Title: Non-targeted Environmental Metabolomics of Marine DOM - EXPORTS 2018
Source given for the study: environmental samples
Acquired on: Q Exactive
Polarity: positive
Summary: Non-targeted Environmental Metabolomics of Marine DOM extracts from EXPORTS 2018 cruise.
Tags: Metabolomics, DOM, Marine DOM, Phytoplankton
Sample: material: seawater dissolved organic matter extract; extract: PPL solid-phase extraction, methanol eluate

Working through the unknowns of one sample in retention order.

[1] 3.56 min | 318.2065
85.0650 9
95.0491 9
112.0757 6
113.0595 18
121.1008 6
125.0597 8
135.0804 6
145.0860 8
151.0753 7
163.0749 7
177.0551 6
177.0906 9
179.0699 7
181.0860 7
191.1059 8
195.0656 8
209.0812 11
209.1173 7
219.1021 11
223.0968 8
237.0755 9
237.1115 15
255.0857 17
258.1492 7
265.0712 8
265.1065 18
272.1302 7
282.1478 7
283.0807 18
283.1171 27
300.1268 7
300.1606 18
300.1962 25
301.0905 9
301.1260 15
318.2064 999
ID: Tentative composition C19H28NO3+.

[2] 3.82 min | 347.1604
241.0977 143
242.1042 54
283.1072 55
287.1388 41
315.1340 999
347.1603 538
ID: [M+H]+ of C18H22N2O5; a weak lead is COc1cc(-c2nc3c(n2O)C(=O)CC(C)(C)C3)cc(OC)c1OC or something close to it.
Assigned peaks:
  347.1603: C18H23N2O5+ (precursor)
  315.1340: C17H19N2O4+
  287.1388: C16H19N2O3+
  283.1072: C16H15N2O3+
  241.0977: C14H13N2O2+

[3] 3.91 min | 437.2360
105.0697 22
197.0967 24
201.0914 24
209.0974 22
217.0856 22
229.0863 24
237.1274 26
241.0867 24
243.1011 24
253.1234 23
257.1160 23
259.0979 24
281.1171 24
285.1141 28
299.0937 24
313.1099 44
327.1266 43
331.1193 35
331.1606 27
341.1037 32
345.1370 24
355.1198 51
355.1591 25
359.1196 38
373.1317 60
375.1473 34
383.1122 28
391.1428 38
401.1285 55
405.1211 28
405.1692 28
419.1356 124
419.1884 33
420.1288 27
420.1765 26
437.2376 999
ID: Tentative composition C18H38NaO10+. This ion alone may not settle the call.
